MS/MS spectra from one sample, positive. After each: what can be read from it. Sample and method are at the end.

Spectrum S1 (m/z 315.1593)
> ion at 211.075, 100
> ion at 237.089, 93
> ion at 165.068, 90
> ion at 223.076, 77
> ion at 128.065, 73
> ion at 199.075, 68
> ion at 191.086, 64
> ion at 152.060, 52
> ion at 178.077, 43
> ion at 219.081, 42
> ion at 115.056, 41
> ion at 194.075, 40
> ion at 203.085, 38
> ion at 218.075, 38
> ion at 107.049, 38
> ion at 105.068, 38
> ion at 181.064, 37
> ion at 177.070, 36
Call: C19H23O4+; most likely C19H22O4 as [M+H]+. No structure assigned. RT = 3.6 min

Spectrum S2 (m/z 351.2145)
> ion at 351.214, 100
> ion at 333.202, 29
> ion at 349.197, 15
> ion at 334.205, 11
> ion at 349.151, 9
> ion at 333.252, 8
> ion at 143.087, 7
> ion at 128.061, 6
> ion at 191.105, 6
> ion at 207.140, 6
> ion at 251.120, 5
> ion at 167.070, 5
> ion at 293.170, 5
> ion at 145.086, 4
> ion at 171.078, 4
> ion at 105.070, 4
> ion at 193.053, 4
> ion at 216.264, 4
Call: Fragments with one fitting formula: 105.070 C8H9+. RT = 3.7 min

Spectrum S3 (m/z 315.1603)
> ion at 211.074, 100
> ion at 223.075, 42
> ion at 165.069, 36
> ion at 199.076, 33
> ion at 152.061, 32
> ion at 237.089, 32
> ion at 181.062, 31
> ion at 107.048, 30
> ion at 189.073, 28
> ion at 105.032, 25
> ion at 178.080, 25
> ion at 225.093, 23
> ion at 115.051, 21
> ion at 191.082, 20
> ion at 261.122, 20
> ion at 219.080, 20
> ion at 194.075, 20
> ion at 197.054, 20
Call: Composition C19H23O4+; not identified further. This scan alone may not settle the call. RT = 3.7 min

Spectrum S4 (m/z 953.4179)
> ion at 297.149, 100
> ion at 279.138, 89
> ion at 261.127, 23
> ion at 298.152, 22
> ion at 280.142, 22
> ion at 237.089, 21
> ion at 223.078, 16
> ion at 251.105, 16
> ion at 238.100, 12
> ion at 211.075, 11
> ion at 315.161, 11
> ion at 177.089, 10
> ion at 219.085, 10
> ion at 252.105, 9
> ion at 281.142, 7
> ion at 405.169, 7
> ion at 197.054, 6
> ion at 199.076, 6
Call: Ion formula probably C50H65O18+. RT = 3.7 min.
Possible structures for C25H32O9 [2M+H]+ (probability): OCC1OC(OC2CCc3ccc(O)c(c3)-c3cc(ccc3O)CCC(O)C2)C(O)C(O)C1O 24%; other 76%
Annotated peaks: 199.076 C13H11O2+; 211.075 C14H11O2+; 219.085 C9H15O6+; 251.105 C17H15O2+; 261.127 C19H17O+; 279.138 C19H19O2+; 297.149 C19H21O3+; 405.169 C25H25O5+

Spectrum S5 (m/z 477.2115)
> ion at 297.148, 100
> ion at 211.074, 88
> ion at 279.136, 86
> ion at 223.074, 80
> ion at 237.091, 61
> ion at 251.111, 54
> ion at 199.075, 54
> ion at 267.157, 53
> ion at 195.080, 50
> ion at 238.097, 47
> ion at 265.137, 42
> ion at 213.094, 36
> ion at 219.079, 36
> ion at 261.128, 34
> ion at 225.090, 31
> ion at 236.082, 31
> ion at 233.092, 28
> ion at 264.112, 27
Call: Ion formula probably C25H33O9+. RT = 3.7 min.
Annotated peaks: 195.080 C14H11O+; 199.075 C13H11O2+; 211.074 C14H11O2+; 219.079 C16H11O+; 225.090 C15H13O2+; 236.082 C16H12O2+•; 237.091 C16H13O2+; 251.111 C10H19O7+; 261.128 C19H17O+; 279.136 C19H19O2+; 297.148 C19H21O3+

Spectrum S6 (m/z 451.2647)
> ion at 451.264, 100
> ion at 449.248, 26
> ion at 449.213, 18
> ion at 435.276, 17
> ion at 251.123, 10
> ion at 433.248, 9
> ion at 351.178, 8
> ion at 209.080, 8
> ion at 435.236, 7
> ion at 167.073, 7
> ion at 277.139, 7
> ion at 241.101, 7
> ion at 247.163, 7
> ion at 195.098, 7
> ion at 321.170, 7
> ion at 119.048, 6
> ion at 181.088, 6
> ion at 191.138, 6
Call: No confident match or formula. RT = 3.8 min

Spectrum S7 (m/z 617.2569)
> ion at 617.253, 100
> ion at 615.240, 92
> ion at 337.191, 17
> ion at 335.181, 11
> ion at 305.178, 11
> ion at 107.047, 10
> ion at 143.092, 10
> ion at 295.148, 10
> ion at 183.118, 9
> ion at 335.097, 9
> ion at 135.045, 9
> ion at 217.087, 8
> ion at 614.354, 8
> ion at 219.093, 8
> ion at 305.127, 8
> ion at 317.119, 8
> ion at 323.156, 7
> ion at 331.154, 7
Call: Ion formula probably C30H42NaO12+. This scan alone may not settle the call. RT = 3.8 min

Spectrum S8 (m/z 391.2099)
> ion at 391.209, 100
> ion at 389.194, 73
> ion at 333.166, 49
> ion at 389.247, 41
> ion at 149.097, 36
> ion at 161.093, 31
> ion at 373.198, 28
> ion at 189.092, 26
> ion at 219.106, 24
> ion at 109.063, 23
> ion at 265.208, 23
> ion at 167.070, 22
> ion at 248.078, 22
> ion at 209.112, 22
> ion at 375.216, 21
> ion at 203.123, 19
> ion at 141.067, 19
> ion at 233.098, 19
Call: Ion formula probably C20H32NaO6+. This scan alone may not settle the call. RT = 3.8 min

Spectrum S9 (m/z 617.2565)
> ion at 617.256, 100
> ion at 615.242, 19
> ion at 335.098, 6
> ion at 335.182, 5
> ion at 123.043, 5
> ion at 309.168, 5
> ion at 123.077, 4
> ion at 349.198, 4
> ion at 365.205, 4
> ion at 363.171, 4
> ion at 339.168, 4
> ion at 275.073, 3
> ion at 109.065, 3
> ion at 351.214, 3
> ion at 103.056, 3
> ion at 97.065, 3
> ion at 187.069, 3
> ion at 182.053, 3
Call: Ion formula probably C30H42NaO12+. RT = 3.8 min

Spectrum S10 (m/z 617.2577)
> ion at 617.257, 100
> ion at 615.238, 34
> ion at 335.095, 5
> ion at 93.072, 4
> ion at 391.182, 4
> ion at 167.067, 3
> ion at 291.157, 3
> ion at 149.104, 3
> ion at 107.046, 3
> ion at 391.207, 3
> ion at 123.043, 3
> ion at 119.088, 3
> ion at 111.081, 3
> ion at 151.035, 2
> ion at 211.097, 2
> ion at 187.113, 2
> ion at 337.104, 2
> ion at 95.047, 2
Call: Ion formula probably C30H42NaO12+. This scan alone may not settle the call. RT = 3.9 min

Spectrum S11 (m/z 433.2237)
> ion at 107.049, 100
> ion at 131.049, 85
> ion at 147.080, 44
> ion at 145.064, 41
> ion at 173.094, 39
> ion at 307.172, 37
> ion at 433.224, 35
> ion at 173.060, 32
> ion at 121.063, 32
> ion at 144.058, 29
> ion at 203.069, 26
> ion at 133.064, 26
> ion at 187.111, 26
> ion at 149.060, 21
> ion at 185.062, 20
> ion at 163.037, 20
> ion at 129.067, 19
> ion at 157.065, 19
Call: Composition C24H33O7+; not identified further. This scan alone may not settle the call. RT = 3.9 min.
Annotated peaks: 107.049 C7H7O+; 131.049 C9H7O+; 133.064 C9H9O+; 144.058 C10H8O+•; 147.080 C10H11O+; 149.060 C9H9O2+; 157.065 C11H9O+; 173.060 C11H9O2+; 187.111 C13H15O+; 433.224 precursor

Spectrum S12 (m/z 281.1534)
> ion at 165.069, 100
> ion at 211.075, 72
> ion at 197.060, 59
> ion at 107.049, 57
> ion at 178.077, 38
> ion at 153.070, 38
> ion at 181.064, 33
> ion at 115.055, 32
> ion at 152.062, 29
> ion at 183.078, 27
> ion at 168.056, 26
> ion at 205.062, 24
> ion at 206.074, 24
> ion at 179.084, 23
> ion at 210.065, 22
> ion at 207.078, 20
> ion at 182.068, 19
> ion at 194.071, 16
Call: C19H21O2+; most likely C19H20O2 as [M+H]+. No structure assigned. RT = 3.9 min.
Possible structures for C19H20O2 [M+H]+ (probability): Oc1ccc2cc1Oc1ccc(cc1)CCCC=CCC2 15%; 4-O-Methylhonokiol, C=CCc1ccc(O)c(-c2ccc(OC)c(CC=C)c2)c1 3%; other 82%
Annotated peaks: 107.049 C7H7O+; 115.055 C9H7+; 152.062 C12H8+•; 153.070 C12H9+; 165.069 C13H9+; 168.056 C12H8O+•; 178.077 C14H10+•; 179.084 C14H11+; 181.064 C13H9O+; 194.071 C14H10O+•; 197.060 C13H9O2+; 206.074 C15H10O+•; 211.075 C14H11O2+

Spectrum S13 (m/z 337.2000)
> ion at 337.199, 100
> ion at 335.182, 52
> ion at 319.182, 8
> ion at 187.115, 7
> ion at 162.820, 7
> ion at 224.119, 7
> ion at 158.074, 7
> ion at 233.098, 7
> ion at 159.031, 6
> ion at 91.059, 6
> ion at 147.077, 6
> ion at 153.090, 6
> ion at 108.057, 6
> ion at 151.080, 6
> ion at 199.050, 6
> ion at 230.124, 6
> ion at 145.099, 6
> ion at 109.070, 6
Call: Unknown. RT = 3.9 min

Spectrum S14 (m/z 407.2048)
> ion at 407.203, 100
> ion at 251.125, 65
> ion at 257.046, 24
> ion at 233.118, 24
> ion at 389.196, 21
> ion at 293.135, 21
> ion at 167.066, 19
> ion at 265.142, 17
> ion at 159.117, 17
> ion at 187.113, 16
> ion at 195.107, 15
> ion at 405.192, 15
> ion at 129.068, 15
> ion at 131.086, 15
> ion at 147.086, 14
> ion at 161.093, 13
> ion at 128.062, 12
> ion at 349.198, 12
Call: Ion formula probably C20H32NaO7+. The call may need more than this one scan. RT = 3.9 min.
Annotated peaks: 128.062 C10H8+•; 131.086 C10H11+; 159.117 C12H15+; 161.093 C9H14NaO+; 187.113 C13H15O+; 233.118 C14H17O3+; 251.125 C12H20NaO4+; 293.135 C14H22NaO5+; 407.203 precursor

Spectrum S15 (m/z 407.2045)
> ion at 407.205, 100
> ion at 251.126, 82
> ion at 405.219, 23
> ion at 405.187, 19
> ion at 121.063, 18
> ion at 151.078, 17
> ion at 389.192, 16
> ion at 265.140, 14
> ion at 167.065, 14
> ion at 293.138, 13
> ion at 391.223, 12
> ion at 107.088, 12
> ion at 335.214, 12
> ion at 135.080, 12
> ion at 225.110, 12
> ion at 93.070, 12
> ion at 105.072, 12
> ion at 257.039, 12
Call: Ion formula probably C20H32NaO7+. The call may need more than this one scan. RT = 3.9 min.
Annotated peaks: 93.070 C7H9+; 121.063 C6H10NaO+; 135.080 C9H11O+; 225.110 C10H18NaO4+; 251.126 C12H20NaO4+; 265.140 C13H22NaO4+; 293.138 C16H21O5+; 389.192 C20H30NaO6+; 407.205 precursor

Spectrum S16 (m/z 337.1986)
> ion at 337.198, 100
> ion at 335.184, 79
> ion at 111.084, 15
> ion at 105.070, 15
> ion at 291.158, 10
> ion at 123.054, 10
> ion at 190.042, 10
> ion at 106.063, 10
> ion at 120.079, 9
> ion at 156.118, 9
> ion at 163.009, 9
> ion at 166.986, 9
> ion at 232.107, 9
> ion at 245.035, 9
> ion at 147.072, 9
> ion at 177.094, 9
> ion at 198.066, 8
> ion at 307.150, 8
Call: Mass differences fit C2H6O to 291.158. Fragments with one fitting formula: 105.070 C8H9+. RT = 3.9 min

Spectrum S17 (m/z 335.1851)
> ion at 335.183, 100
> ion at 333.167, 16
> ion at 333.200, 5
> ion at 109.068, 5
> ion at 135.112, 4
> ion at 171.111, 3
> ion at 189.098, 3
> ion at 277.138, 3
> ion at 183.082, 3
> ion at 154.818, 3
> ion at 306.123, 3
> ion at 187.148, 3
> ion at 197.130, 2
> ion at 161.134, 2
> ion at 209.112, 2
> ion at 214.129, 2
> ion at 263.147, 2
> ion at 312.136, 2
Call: Ion formula probably C19H27O5+. The call may need more than this one scan. RT = 4.0 min

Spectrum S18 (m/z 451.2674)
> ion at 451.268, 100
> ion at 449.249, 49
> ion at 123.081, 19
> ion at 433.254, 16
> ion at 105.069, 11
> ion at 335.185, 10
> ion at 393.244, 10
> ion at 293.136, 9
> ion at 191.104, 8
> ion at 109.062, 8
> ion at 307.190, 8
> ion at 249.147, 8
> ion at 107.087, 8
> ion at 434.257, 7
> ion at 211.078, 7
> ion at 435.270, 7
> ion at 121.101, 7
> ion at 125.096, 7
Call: Fragments with one fitting formula: 123.081 C8H11O+, 121.101 C9H13+, 105.069 C8H9+. RT = 4.0 min

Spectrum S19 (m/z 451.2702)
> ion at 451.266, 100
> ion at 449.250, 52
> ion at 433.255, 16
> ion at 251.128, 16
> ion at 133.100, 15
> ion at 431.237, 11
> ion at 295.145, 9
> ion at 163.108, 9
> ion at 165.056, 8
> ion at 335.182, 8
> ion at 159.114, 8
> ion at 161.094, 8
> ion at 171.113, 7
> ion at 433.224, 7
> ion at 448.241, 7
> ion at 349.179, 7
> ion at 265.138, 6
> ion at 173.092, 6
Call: Unassigned. RT = 4.0 min

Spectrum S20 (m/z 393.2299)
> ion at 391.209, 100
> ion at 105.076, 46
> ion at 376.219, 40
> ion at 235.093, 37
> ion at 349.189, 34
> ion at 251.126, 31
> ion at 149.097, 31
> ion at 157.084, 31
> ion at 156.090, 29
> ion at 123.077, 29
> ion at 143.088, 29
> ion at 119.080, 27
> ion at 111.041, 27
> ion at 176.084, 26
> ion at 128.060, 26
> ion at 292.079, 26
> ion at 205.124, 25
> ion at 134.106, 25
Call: No annotation. RT = 4.0 min

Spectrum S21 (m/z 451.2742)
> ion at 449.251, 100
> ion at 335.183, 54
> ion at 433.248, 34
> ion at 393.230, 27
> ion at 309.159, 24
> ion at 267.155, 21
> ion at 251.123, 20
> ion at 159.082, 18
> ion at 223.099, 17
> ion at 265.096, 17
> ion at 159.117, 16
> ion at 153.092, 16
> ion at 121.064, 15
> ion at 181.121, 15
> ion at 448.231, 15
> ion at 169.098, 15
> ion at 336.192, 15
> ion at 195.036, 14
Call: Fragments with one fitting formula: 159.117 C12H15+. RT = 4.1 min

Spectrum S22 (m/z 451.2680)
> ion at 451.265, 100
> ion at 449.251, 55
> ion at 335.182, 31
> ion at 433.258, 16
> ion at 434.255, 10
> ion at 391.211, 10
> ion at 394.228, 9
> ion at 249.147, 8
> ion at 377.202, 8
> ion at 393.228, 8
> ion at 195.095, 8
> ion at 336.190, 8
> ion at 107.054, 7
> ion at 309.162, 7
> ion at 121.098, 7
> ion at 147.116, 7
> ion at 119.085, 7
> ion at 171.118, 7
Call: Mass differences fit H2O to 433.258. Fragments with one fitting formula: 171.118 C13H15+, 119.085 C9H11+. RT = 4.2 min

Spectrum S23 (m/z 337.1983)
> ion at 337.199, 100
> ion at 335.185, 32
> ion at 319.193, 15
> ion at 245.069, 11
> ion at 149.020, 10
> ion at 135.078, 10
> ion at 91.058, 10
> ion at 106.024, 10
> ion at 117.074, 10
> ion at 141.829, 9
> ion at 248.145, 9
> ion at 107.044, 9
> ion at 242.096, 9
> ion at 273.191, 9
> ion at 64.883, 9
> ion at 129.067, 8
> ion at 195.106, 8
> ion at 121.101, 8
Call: Fragments with one fitting formula: 121.101 C9H13+. RT = 4.2 min

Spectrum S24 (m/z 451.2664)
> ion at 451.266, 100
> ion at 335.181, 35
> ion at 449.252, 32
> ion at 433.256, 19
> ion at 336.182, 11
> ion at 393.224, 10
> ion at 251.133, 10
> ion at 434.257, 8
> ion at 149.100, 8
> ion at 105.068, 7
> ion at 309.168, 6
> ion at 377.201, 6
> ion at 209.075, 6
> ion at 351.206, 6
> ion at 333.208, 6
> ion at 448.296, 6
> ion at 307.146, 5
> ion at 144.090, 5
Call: Mass differences fit H2O to 433.256. RT = 4.2 min

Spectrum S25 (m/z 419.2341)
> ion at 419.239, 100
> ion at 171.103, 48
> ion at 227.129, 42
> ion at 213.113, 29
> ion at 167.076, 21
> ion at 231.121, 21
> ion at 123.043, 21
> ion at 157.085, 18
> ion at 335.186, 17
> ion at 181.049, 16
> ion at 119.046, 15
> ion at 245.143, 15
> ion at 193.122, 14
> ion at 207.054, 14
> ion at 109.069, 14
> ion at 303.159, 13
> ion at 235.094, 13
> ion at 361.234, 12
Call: No confident match or formula. RT = 4.2 min

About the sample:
Study organism: Homo sapiens
Acquired on: maXis
Preparation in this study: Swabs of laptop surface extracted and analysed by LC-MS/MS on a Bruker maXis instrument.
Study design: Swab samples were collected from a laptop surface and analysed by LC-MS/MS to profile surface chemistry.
Sample metadata: material: laptop surface swab; reinjection: yes; setting: laptop surface
Title: laptop v3
Keywords: Laptop
Repository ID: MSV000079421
